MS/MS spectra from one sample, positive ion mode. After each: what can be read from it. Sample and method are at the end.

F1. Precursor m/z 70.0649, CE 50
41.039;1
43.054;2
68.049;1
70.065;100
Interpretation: Losses from the precursor: HCN to 43.054. Ion formula C4H8N+; adduct and structure open. May be an in-source fragment. Confidence 0.99. RT 180 s.

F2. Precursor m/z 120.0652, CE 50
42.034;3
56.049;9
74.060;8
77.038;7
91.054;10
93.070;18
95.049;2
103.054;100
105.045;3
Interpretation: Ion formula C4H10NO3+; adduct and structure open. The spectrum may be mixed. RT 181 s.

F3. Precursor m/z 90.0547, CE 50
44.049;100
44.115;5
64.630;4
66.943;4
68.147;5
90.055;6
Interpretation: Losses from the precursor: CH2O2 to 44.049. C3H8NO2+; most likely C3H7NO2 as [M+H]+. No structure assigned. Likely class: Carboxylic acids and derivatives. A better scan would help confirm this. Confidence 0.92. RT 181 s.
Candidates for C3H7NO2 [M+H]+, with the chance of each: Alanine, CC(N)C(=O)O, p=0.46; Sarcosine, CNCC(=O)O, p=0.12; other, p=0.42

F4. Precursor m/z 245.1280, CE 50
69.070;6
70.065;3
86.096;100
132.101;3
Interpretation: Tentatively cyclo(L-Phe-D-Pro), O=C1NC(Cc2ccccc2)C(=O)N2CCCC12 or a related isomer (C14H16N2O2, [M+H]+). Confidence 0.64. The spectrum may be mixed. RT 181 s.
Candidates for C14H16N2O2 [M+H]+, with the chance of each: cyclo(L-Phe-D-Pro), O=C1NC(Cc2ccccc2)C(=O)N2CCCC12, p=0.33; other, p=0.67

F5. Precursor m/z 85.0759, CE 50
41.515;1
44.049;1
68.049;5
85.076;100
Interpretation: Losses from the precursor: NH3 to 68.049. Fragments: 68.049 C4H6N+, 44.049 C2H6N+. C4H9N2+; most likely C4H8N2 as [M+H]+. No structure assigned. Confidence 0.90. RT 181 s.

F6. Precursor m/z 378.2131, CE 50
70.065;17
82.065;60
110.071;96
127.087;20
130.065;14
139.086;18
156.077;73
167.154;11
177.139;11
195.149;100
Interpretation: Formula candidates: C18H28N5O4+ (score 0.84, explains 86%). If right, neutral C18H27N5O4, [M+H]+. Assuming C18H28N5O4+: fragment formulas: 195.149 C11H19N2O+, 110.071 C5H8N3+. RT 181 s.

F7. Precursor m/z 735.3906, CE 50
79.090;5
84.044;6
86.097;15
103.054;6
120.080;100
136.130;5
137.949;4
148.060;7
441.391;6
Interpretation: Tentative composition C35H55N6O11+. Confidence 0.65. RT 182 s.

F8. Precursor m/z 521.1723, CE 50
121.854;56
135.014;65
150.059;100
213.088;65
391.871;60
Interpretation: Tentative composition C20H33N4O8S2+. A better scan would help confirm this. RT 182 s.

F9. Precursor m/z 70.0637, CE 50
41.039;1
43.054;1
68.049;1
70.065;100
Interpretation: Losses from the precursor: HCN to 43.054. Tentative composition C4H8N+. Confidence 0.88. RT 183 s.

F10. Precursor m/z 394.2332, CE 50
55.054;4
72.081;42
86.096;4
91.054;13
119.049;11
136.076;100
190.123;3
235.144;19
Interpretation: Assigned ions: 235.144 C13H19N2O2+, 136.076 C8H10NO+, 91.054 C7H7+, 72.081 C4H10N+. Tentatively Tyr-Val-Leu, CC(C)CC(NC(=O)C(NC(=O)C(N)Cc1ccc(O)cc1)C(C)C)C(=O)O or a related isomer (C20H31N3O5, [M+H]+). Confidence 0.52. RT 183 s.
Candidates for C20H31N3O5 [M+H]+, with the chance of each: Tyr-Val-Leu, CC(C)CC(NC(=O)C(NC(=O)C(N)Cc1ccc(O)cc1)C(C)C)C(=O)O, p=0.25; Tyr-Val-Ile, CCC(C)C(NC(=O)C(NC(=O)C(N)Cc1ccc(O)cc1)C(C)C)C(=O)O, p=0.07; other, p=0.68

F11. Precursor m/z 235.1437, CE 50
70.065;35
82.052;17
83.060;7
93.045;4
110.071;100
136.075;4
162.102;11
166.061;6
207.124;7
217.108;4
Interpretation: Ion formula C13H19N2O2+; adduct and structure open. Another ion of the same compound would help confirm this. The spectrum may be mixed. RT 183 s.

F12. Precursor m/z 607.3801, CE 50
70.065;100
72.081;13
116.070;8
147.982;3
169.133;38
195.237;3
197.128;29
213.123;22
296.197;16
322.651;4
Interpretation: Tentatively CC(C)C(NC(=O)C1CCCN1)C(=O)NC(C(=O)NC(C(=O)N1CCCC1C(=O)N1CCCC1C(=O)O)C(C)C)C(C)C or a related isomer (C30H50N6O7, [M+H]+). Likely class: Polypeptides. Confidence 0.59. RT 183 s.
Candidates for C30H50N6O7 [M+H]+, with the chance of each: CC(C)C(NC(=O)C1CCCN1)C(=O)NC(C(=O)NC(C(=O)N1CCCC1C(=O)N1CCCC1C(=O)O)C(C)C)C(C)C, p=0.59; other, p=0.41

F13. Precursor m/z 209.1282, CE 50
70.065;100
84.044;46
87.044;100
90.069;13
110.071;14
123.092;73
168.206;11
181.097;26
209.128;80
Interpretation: Losses from the precursor: C2H4 to 181.097. Fragment formulas: 123.092 C7H11N2+, 87.044 C4H7O2+, 70.065 C4H8N+. Tentative composition C11H17N2O2+. Confidence 0.85. RT 184 s.

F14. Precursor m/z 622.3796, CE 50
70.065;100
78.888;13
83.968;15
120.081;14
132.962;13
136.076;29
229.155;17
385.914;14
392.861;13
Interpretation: Fragments with one fitting formula: 136.076 C8H10NO+, 120.081 C8H10N+, 70.065 C4H8N+. Commonly read as 136.076 (tyrosine immonium), 70.065 (proline immonium), though other structures fit. RT 184 s.

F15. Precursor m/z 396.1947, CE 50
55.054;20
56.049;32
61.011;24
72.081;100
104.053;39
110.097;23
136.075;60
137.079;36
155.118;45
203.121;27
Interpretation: Likely Met-Val-Phe, CSCCC(N)C(=O)NC(C(=O)NC(Cc1ccccc1)C(=O)O)C(C)C or a close isomer (C19H29N3O4S, [M+H]+). Confidence 0.71. RT 184 s.
Candidates for C19H29N3O4S [M+H]+, with the chance of each: Met-Val-Phe, CSCCC(N)C(=O)NC(C(=O)NC(Cc1ccccc1)C(=O)O)C(C)C, p=0.71; other, p=0.29

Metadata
Sample origin: Escherichia coli
Instrument: Thermo Orbitrap Exploris 240
Strain: clinical isolate
Dose: 4x MIC
Time: 4 h
Material: culture supernatant
Project: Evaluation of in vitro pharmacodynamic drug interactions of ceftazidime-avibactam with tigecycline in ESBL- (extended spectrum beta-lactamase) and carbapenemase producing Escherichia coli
